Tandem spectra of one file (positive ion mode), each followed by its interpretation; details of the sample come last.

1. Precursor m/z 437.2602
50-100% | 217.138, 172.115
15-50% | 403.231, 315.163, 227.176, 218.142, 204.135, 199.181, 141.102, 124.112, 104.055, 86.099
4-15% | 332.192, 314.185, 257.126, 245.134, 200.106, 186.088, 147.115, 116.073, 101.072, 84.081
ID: Fragments with one fitting formula: 124.112 C8H14N+, 101.072 C4H9N2O+, 84.081 C5H10N+. No confident formula. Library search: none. Retention time: 181 s.

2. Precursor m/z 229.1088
50-100% | 186.103 [C11H12N3+ (HNCO lost)]
15-50% | 229.109 [C12H13N4O+ (precursor)], 159.091
4-15% | 201.116, 187.107, 174.103 [C10H12N3+ (C2HNO lost)], 171.078, 160.097, 157.077 [C10H9N2+ (C2H4N2O lost)], 132.082 [C9H10N+ (C3H3N3O lost)], 84.960
ID: Best ion formula, uncertain: C12H13N4O+. The call may need more than this one scan. Retention time: 229 s.

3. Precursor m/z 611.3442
50-100% | 180.103 [C10H14NO2+]
15-50% | 303.171 [C17H23N2O3+]
4-15% | 484.243, 305.193, 304.173, 287.138, 182.084, 181.106, 124.076 [C7H10NO+]
ID: Ion C33H47N4O7+, likely [M+H]+ of C33H46N4O7; structure open. Class: Tetrapyrroles and derivatives. Retention time: 270 s.

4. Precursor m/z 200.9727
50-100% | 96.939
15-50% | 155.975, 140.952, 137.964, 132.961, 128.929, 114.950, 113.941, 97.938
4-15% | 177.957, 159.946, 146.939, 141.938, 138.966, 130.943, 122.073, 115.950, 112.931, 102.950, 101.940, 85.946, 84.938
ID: Likely inorganic or metal-containing ion. Retention time: 731 s.

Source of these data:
Organism or sample type: Acinonyx jubatus
MS platform: maXis
Study design: Fecal metabolomics of captive cheetahs, some with cheetah liver necrosis syndrome, during a diet change, plus diet and environmental samples.
Health: healthy
Material: feces
Data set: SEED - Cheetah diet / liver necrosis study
